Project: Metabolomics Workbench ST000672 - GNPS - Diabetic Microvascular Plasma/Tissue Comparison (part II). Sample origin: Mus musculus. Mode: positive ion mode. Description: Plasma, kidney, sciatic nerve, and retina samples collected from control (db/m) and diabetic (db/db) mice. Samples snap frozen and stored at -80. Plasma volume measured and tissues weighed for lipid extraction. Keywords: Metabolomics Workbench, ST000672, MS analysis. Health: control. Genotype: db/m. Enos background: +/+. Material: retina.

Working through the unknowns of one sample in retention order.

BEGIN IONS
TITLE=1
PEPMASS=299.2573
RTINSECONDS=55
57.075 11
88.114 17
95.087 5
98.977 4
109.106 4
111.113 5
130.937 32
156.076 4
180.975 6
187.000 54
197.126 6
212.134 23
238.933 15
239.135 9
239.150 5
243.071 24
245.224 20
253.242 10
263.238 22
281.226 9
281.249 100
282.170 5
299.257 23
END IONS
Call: Mass differences fit H2O to 281.249, 2 H2O to 263.238. C18H35O3+; most likely C18H34O3 as [M+H]+. No structure assigned.

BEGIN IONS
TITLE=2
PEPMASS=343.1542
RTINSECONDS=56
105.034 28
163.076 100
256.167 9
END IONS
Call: [M+H]+ of C20H22O5; best candidate, uncertain: Di(propylene glycol) dibenzoate, CC(COCC(C)OC(=O)c1ccccc1)OC(=O)c1ccccc1. A better scan would help confirm this.
Ranked candidates for C20H22O5 [M+H]+: Di(propylene glycol) dibenzoate, CC(COCC(C)OC(=O)c1ccccc1)OC(=O)c1ccccc1 56% | 3-(3-benzoyloxypropoxy)propyl benzoate, O=C(OCCCOCCCOC(=O)c1ccccc1)c1ccccc1 8% | 2-(2-benzoyloxypropoxy)propyl benzoate, CC(COC(=O)c1ccccc1)OCC(C)OC(=O)c1ccccc1 7% | none of these 29%

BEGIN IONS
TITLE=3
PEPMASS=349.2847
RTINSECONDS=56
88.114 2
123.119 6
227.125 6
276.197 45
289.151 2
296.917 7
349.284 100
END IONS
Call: C21H37N2O2+; most likely C21H36N2O2 as [M+H]+. No structure assigned. A better scan would help confirm this.
Ranked candidates for C21H36N2O2 [M+H]+: CCCCCCC=CC1CC(=O)N(C2CC(C)(C)NC(C)(C)C2)C1=O 17% | CC1(C)CC(NC(=O)CC23CC4CC(CC(O)(C4)C2)C3)CC(C)(C)N1 (in silico) 6% | none of these 77%

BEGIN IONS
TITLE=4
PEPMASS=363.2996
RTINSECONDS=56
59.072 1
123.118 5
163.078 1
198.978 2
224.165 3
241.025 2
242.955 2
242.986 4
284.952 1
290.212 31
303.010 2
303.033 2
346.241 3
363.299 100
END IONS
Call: C22H39N2O2+; most likely C22H38N2O2 as [M+H]+. No structure assigned. A better scan would help confirm this.
Ranked candidates for C22H38N2O2 [M+H]+: CCOC(=O)C(CCN(CC)CC)(CCN(CC)CC)c1ccccc1 11% | none of these 89%

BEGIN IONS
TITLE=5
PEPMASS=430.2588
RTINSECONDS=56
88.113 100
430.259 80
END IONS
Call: By mass alone: 88.113 C5H14N+. Ranked ion formulas (unconfirmed): C25H36NO5+ (70% of fragment height). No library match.

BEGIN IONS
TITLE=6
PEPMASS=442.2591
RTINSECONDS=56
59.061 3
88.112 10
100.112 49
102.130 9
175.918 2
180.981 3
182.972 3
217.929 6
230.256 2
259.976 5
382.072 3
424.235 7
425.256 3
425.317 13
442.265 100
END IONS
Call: By mass alone: 100.112 C6H14N+, 88.112 C5H14N+, 59.061 C2H7N2+. No confident formula. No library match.

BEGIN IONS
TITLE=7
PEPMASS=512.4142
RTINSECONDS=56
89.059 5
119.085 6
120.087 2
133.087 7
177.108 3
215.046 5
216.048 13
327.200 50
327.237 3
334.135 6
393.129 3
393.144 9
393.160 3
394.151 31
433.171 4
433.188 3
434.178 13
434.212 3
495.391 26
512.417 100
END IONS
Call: Mass differences fit NH3 to 495.391. Ion formula probably C26H58NO8+. A better scan would help confirm this.

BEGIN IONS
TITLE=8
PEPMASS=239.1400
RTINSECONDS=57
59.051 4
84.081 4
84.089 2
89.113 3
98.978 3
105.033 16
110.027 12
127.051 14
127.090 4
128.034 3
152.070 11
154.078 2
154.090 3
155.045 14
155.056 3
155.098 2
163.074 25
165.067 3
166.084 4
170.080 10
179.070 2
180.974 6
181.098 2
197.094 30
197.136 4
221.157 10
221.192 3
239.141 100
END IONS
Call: Mass differences fit C3H6 to 197.094. By mass alone: 84.081 C5H10N+. No confident formula. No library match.

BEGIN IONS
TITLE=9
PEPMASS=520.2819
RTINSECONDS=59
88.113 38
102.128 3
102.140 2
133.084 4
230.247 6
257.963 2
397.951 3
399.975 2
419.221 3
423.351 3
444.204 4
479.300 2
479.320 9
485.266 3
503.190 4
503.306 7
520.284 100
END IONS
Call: [M+H]+ of C28H34FN7O2; best candidate, uncertain: Bomedemstat, CN1CCN(C(=O)C(CCCNC2CC2c2ccc(F)cc2)NC(=O)c2ccc(-n3ccnn3)cc2)CC1. A better scan would help confirm this.
Ranked candidates for C28H34FN7O2 [M+H]+: Bomedemstat, CN1CCN(C(=O)C(CCCNC2CC2c2ccc(F)cc2)NC(=O)c2ccc(-n3ccnn3)cc2)CC1 64% | none of these 36%

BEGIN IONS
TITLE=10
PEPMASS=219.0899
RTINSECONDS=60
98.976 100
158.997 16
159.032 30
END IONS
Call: Likely metal adduct ion.

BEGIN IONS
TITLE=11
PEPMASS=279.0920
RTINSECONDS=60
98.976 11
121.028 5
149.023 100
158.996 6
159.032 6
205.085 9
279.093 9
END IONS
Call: Composition C18H16OP+; not identified further. Much of the strong signal is not assigned to this ion.

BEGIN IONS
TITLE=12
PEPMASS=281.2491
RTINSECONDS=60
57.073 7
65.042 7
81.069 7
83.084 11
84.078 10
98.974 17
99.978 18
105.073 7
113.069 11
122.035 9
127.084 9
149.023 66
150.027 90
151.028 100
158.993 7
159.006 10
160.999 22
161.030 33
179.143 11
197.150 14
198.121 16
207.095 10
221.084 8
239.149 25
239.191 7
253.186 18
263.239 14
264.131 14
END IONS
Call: Mass differences fit H2O to 263.239. By mass alone: 81.069 C6H9+. No confident formula. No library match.

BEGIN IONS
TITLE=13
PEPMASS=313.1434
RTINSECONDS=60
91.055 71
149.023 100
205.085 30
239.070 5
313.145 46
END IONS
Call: [M+H]+ of C19H20O4; probably Benzyl butyl phthalate, CCCCOC(=O)c1ccccc1C(=O)OCc1ccccc1 or a near isomer.
Ranked candidates for C19H20O4 [M+H]+: Benzyl butyl phthalate, CCCCOC(=O)c1ccccc1C(=O)OCc1ccccc1 45% | none of these 55%

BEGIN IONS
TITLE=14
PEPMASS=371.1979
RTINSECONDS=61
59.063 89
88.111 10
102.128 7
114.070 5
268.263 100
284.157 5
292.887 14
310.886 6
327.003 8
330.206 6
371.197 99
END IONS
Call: By mass alone: 102.128 C6H16N+, 88.111 C5H14N+. No confident formula. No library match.

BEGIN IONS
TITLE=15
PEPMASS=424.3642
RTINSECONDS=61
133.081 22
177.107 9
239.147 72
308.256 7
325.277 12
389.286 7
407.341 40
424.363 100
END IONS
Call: Mass differences fit NH3 to 407.341. Ion formula probably C22H50NO6+. A better scan would help confirm this.

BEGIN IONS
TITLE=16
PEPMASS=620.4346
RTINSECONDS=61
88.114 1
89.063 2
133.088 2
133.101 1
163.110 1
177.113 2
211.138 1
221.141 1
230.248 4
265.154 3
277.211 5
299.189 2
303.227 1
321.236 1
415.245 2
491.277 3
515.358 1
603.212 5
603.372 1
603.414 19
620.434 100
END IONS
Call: Composition C32H62NO10+; not identified further. A better scan would help confirm this.

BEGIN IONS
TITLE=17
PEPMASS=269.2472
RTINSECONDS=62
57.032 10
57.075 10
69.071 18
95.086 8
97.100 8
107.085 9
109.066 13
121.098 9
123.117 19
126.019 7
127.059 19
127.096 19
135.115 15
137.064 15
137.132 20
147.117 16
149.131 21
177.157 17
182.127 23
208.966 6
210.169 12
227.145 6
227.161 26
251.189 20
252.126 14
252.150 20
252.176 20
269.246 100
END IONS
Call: By mass alone: 123.117 C9H15+, 95.086 C7H11+. No confident formula. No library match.

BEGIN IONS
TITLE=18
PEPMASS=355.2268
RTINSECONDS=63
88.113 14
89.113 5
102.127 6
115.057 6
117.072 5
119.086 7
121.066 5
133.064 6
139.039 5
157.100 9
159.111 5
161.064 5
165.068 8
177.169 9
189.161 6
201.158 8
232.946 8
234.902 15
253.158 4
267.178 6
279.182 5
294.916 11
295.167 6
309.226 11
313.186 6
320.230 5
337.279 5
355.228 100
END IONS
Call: Peaks explained: 133.064 C9H9O+, 121.066 C8H9O+, 119.086 C9H11+. Ion formula probably C23H31O3+.

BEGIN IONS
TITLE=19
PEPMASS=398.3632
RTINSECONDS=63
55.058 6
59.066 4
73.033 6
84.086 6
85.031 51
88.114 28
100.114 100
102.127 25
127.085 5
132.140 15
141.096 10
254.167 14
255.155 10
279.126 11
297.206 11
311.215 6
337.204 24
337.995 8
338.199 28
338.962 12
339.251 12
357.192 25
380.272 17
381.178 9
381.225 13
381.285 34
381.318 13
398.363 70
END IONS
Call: Ion formula probably C24H48NO3+.
